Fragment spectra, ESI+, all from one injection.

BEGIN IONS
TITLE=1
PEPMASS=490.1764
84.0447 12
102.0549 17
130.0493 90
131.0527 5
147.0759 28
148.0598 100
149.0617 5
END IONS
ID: Likely magnesium adduct ion: MgC17H30N4O11+. Retention time: 16 s.

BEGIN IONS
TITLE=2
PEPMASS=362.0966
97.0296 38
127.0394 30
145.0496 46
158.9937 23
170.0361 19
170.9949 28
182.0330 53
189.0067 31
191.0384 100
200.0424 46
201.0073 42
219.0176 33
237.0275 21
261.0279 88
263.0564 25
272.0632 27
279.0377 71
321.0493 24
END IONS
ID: Neutral losses: C6H12O6 to 182.0330. Small ions: 127.0394 C6H7O3+. No formula scored well. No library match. Retention time: 22 s.

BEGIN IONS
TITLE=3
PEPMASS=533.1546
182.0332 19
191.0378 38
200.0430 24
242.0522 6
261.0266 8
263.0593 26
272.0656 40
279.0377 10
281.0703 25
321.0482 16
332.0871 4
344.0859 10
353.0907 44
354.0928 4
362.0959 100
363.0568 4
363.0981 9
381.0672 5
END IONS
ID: Neutral losses: C6H12O6 to 353.0907. Ranked ion formulas (unconfirmed): C20H29N4O11S+ (100% of fragment height). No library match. Retention time: 22 s.

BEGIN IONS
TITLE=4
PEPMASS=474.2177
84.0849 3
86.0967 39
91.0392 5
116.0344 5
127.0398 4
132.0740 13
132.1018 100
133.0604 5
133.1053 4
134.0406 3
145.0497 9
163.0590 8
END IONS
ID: Small ions: 116.0344 C4H6NO3+, 91.0392 C3H7O3+, 86.0967 C5H12N+. Possible markers: 86.0967 (leucine or isoleucine immonium). No formula scored well. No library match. Retention time: 23 s.

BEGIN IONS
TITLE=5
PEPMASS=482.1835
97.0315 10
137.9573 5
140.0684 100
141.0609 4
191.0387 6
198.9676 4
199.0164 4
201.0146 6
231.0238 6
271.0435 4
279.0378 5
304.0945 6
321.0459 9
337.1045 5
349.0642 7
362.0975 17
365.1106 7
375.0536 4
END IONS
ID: No formula scored well. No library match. Retention time: 36 s.

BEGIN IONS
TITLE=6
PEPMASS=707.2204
168.0690 7
186.0738 7
303.9698 7
319.0304 7 C11H11O11+
359.2994 9
365.1049 100 C12H22NaO11+
365.2065 8
366.1097 16
366.1347 14
392.9259 7 C3H5O22+
399.2253 7
436.0332 8
473.3302 7
481.4315 7
581.5399 7
586.9446 7
602.0347 7
644.0052 8
END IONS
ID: Composition C24H44NaO22+; not identified further. A better scan would help confirm this. Retention time: 47 s.

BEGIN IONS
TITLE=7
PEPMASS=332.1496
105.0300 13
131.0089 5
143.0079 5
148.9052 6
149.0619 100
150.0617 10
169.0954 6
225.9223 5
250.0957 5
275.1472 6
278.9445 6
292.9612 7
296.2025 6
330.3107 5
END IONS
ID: Composition C18H22NO5+; not identified further. A better scan would help confirm this. Much of the strong signal is not assigned to this ion. Retention time: 98 s.

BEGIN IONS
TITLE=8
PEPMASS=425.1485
94.0628 10
108.0442 46 C6H6NO+
122.0698 17
124.0862 30 C6H10N3+
153.0378 11
156.0120 61 C6H6NO2S+
186.0320 18 C11H6O3+•
204.0424 100
206.0383 9 C9H8N3OS+
251.0726 8 C13H15O3S+
270.0967 8 C12H16NO6+
279.0867 16
302.0694 35 C12H16NO6S+
303.0730 10
353.0626 8
371.0703 18
399.0652 8
425.1503 77 precursor
END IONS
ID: Ion C18H25N4O6S+, likely [M+H]+ of C18H24N4O6S; structure open. Class: Benzene and substituted derivatives. A better scan would help confirm this. Retention time: 156 s.
Candidates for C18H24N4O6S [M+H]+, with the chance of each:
0.18 Cc1cc(C)nc(NS(=O)(=O)c2ccc(NC3OC(C)C(O)C(O)C3O)cc2)n1 (in silico)
0.82 none of these

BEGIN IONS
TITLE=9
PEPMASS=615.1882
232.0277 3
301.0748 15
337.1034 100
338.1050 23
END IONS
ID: Ranked ion formulas (unconfirmed): C22H35N2O18+ (69% of fragment height). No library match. Retention time: 157 s.

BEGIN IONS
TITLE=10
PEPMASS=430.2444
84.0803 5 C5H10N+
115.0379 9
118.0448 4
123.1171 16 C9H15+
159.0661 33 C7H11O4+
159.0894 5
160.0647 5
176.0926 5 C7H14NO4+
216.1230 100 C10H18NO4+
217.1299 8
238.9747 4
242.1365 8
288.9011 4
290.8993 5
299.9069 4
326.9399 4
375.0165 4
430.2389 7 precursor
END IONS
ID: Ion formula probably C21H36NO8+. A better scan would help confirm this. Retention time: 205 s.

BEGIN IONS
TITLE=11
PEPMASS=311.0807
92.0492 11 C6H6N+ (*c1ccc(N)cc1)
108.0445 44 C6H6NO+
109.0473 4
127.0492 5 C5H7N2O2+
141.0527 8
154.0606 14 C6H8N3O2+ (*Nc1cc(OC)nc(OC)n1)
155.0685 5
156.0112 27 C6H6NO2S+ (*S(=O)(=O)c1ccc(N)cc1)
156.0763 100 C6H10N3O2+ (*Nc1cc(OC)nc(OC)n1)
157.0790 8
173.0579 16 C9H7N3O+•
218.0236 9 C6H8N3O4S+ (*S(=O)(=O)Nc1cc(OC)nc(OC)n1)
230.0803 9
245.1036 12 C12H13N4O2+
311.0805 12 precursor
END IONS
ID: Likely Sulfadimethoxine, COc1cc(NS(=O)(=O)c2ccc(N)cc2)nc(OC)n1 (C12H14N4O4S, [M+H]+). Class: Benzene and substituted derivatives. Retention time: 232 s.
Candidates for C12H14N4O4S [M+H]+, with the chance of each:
0.78 Sulfadimethoxine, COc1cc(NS(=O)(=O)c2ccc(N)cc2)nc(OC)n1
0.09 sulphamoprine, COc1cc(OC)nc(NS(=O)(=O)c2ccc(N)cc2)n1
0.05 Sulfadoxine, COc1ncnc(NS(=O)(=O)c2ccc(N)cc2)c1OC
0.08 none of these

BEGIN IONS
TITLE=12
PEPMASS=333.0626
105.0353 10
106.0361 8
112.9228 6
121.0254 7
145.9469 7
149.0255 6
149.0591 100 C9H9O2+
150.0619 16
177.9973 7
220.9264 7
221.0925 8 C11H13N2O3+
235.0880 6
247.0896 6
295.1967 6
313.1973 7
325.0110 6
331.2119 10
333.0624 52 precursor
END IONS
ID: Likely Sulfadimethoxine, COc1cc(NS(=O)(=O)c2ccc(N)cc2)nc(OC)n1 (C12H14N4O4S, [M+Na]+). Class: Benzene and substituted derivatives. Another ion of the same compound would help confirm this. Retention time: 232 s.

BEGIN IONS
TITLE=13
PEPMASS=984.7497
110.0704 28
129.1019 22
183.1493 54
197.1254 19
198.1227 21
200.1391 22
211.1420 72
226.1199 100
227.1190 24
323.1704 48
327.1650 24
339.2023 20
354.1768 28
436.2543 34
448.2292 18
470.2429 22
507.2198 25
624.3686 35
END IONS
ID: Small ions: 110.0704 C5H8N3+. Possible markers: 110.0704 (histidine immonium). No formula scored well. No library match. Retention time: 298 s.

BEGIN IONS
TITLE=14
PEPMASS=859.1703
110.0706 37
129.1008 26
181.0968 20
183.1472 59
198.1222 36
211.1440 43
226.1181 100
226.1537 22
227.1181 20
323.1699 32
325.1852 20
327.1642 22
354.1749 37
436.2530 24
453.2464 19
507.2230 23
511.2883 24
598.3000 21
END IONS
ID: Small ions: 110.0706 C5H8N3+. Possible markers: 110.0706 (histidine immonium). No formula scored well. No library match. Retention time: 299 s.

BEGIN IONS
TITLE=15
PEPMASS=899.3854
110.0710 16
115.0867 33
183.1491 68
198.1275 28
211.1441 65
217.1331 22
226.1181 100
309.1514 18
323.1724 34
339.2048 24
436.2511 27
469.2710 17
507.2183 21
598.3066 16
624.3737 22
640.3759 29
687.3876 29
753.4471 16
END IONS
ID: Small ions: 115.0867 C5H11N2O+, 110.0710 C5H8N3+. Possible markers: 110.0710 (histidine immonium). No formula scored well. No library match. Retention time: 300 s.

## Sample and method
Sample origin: Homo sapiens
Instrument: maXis
Method: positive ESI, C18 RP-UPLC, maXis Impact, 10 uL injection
Material: breast milk
Extract: methanol-water (4:1)
Clinical group: healthy
MassIVE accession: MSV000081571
